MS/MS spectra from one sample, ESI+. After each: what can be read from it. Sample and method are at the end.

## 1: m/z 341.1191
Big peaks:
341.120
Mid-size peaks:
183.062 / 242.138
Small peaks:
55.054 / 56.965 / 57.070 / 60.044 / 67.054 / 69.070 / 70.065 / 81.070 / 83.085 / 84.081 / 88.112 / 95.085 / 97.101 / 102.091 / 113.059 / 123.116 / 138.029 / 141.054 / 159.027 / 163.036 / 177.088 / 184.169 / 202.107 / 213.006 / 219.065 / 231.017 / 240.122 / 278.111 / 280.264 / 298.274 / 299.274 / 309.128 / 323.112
By mass alone: 97.101 C7H13+, 81.070 C6H9+, 70.065 C4H8N+, 60.044 C2H6NO+, 57.070 C4H9+. Often a marker: 70.065 (proline immonium); isomers are possible. Formula: undetermined. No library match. Eluted at 0.5 min.

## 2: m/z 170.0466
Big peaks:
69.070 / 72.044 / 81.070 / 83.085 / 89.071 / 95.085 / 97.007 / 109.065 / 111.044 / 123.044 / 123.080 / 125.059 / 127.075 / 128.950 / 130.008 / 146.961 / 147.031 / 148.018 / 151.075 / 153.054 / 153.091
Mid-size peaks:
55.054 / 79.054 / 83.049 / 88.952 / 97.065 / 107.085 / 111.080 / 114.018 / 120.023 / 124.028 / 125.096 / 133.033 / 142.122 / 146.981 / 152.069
By mass alone: 111.044 C6H7O2+, 81.070 C6H9+, 79.054 C6H7+, 72.044 C3H6NO+, 55.054 C4H7+. Formula: undetermined. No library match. Eluted at 2.2 min.

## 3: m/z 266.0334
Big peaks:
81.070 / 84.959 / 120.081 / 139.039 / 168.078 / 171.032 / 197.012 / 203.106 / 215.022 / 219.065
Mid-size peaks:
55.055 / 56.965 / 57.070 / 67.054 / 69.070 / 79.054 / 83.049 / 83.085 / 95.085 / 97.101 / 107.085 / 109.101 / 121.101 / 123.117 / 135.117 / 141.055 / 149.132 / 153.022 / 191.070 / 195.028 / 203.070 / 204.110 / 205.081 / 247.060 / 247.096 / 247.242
By mass alone: 139.039 C7H7O3+, 83.049 C5H7O+, 81.070 C6H9+, 69.070 C5H9+, 67.054 C5H7+. Formula: undetermined. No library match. Eluted at 1.6 min.

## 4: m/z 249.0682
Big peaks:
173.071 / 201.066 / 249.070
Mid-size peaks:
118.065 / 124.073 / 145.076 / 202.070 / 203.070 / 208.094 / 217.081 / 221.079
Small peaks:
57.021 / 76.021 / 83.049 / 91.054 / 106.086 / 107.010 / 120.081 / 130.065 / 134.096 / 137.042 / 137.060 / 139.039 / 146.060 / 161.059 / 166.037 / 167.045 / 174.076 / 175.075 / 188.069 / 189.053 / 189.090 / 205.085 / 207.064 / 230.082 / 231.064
Neutral losses: CH4S to 201.066. Main product ions: 201.066 C11H9N2O2+, 173.071 C10H9N2O+, 145.076 C9H9N2+, 137.042 C8H9S+, 118.065 C8H8N+, 91.054 C7H7+. C12H13N2O2S+; most likely C12H12N2O2S as [M+H]+. No structure assigned. Estimated probability 0.77. Eluted at 2.9 min.
Possible structures for C12H12N2O2S [M+H]+ (probability): 0.16 CSC1NC(=O)C(=Cc2ccccc2)NC1=O (in silico); 0.84 none of these

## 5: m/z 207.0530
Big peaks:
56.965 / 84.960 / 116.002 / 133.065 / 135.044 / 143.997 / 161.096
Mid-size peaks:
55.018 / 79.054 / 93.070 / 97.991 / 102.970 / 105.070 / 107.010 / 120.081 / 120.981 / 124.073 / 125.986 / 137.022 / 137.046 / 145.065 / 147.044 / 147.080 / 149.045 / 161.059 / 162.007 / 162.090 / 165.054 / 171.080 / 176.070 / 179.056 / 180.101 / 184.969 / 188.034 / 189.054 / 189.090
By mass alone: 137.046 C5H5N4O+, 55.018 C3H3O+. Formula: undetermined. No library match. Eluted at 2.2 min.

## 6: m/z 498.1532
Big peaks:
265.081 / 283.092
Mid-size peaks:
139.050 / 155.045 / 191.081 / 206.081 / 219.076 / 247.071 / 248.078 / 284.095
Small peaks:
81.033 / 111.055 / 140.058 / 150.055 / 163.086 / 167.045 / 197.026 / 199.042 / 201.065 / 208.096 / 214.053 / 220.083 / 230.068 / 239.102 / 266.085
By mass alone: 155.045 C6H7N2O3+, 139.050 C6H7N2O2+. Ranked ion formulas (unconfirmed): C21H28N3O9S+ 0.46. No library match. Eluted at 3.0 min.

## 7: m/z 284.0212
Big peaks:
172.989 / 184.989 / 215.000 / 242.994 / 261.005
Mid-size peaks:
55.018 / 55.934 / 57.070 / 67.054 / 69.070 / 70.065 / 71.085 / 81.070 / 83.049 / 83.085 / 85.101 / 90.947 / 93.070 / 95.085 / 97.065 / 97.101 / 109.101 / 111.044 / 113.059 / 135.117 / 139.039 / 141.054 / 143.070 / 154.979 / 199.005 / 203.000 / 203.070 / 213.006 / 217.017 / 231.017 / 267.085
Probably not a sample metabolite as such: iron adduct ion, FeC10H14NO5+. Estimated probability 0.75. Eluted at 0.6 min.

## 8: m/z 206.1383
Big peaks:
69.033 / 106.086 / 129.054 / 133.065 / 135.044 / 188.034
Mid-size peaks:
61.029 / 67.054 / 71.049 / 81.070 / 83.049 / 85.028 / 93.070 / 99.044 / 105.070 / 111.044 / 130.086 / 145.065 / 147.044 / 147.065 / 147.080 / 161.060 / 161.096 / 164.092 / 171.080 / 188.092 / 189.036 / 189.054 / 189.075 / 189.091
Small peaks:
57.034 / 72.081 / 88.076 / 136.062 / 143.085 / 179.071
Neutral losses: C3H6 to 164.092. Fragments: 129.054 C6H9O3+, 106.086 C4H12NO2+, 69.033 C4H5O+. C9H20NO4+; most likely C9H19NO4 as [M+H]+. No structure assigned. Eluted at 0.3 min.

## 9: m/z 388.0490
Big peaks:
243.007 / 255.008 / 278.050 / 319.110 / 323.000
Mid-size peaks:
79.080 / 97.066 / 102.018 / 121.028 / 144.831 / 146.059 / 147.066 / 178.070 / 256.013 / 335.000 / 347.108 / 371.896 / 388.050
By mass alone: 147.066 C7H7N4+, 102.018 C3H4NO3+. Formula: undetermined. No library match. Eluted at 2.0 min.

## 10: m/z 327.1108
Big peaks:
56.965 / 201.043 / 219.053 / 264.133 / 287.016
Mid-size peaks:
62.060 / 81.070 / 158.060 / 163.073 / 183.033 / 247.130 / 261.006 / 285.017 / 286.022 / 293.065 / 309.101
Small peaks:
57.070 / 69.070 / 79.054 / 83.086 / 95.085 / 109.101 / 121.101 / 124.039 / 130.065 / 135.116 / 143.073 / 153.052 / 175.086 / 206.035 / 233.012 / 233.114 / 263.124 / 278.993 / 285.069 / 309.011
Neutral losses: H2O to 309.101. By mass alone: 81.070 C6H9+, 62.060 C2H8NO+. Formula: undetermined. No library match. Eluted at 1.2 min.

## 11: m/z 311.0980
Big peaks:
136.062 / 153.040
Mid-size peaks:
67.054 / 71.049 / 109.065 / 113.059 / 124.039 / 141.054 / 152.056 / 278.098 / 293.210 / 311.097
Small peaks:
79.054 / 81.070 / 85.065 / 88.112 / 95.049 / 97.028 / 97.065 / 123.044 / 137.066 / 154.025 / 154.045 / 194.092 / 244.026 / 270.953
Tentative composition C12H15N4O6+. Estimated probability 0.72. Eluted at 0.5 min.
Possible structures for C12H14N4O6 [M+H]+ (probability): 0.14 O=c1[nH]c(=O)c2ncn(C3OC4(CO)CCOC4C3O)c2[nH]1; 0.03 O=c1[nH]c(=O)c2ncn(C3OC(C4CCO4)C(O)C3O)c2[nH]1; 0.83 none of these

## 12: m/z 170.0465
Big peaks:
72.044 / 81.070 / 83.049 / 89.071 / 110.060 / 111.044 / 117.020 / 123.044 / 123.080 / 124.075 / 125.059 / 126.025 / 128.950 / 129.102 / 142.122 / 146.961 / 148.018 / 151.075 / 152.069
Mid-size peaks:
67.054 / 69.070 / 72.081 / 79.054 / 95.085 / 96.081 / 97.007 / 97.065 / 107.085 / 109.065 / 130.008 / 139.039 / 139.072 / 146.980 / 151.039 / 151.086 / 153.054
By mass alone: 111.044 C6H7O2+, 110.060 C6H8NO+, 83.049 C5H7O+, 81.070 C6H9+, 72.044 C3H6NO+. Formula: undetermined. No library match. Eluted at 0.7 min.

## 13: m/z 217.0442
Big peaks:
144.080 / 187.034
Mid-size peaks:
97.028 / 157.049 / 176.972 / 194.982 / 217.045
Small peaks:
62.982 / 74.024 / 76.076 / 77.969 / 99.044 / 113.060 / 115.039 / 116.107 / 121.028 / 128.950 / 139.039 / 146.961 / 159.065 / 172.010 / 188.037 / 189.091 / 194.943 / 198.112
Neutral losses: CH2O to 187.034. Formula: undetermined. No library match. Eluted at 1.5 min.

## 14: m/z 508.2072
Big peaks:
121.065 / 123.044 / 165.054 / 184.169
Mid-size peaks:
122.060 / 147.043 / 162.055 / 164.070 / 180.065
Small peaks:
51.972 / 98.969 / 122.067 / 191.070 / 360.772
By mass alone: 123.044 C7H7O2+, 122.060 C7H8NO+, 121.065 C8H9O+. Ranked ion formulas (unconfirmed): C27H30N3O7+ 0.21. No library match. Eluted at 1.0 min.

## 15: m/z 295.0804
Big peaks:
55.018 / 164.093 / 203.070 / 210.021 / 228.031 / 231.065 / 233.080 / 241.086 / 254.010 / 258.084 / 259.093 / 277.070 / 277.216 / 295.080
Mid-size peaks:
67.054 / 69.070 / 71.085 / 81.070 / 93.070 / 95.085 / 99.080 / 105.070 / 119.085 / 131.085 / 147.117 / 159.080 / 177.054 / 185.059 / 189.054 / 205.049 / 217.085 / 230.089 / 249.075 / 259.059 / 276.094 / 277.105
Neutral losses: H2O to 277.070, 2 H2O to 259.059, CH2O2 to 249.075, CH2O2 + H2O to 231.065. Assigned ions: 233.080 C13H13O4+, 231.065 C13H11O4+, 203.070 C12H11O3+, 55.018 C3H3O+. Tentative composition C14H15O7+. Estimated probability 0.65. Eluted at 0.7 min.

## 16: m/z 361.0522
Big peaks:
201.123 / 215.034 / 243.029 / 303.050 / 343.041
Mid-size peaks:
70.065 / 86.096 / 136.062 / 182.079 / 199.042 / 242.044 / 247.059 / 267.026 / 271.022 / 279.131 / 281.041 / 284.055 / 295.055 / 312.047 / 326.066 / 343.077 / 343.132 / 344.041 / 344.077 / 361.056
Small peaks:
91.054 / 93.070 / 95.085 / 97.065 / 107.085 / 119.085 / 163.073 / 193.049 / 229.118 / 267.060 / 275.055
Neutral losses: H2O to 343.041. By mass alone: 136.062 C5H6N5+, 86.096 C5H12N+, 70.065 C4H8N+. Often a marker: 70.065 (proline immonium); isomers are possible. Formula: undetermined. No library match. Eluted at 3.0 min.

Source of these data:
Species named by the depositors: Alternaria
Acquired on: Q Exactive
Time: 3 weeks
Method: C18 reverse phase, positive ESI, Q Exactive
Extract: ethyl acetate
Material: fungal culture extract
Data set: Chemical and Genetic Fungal Diversity
MassIVE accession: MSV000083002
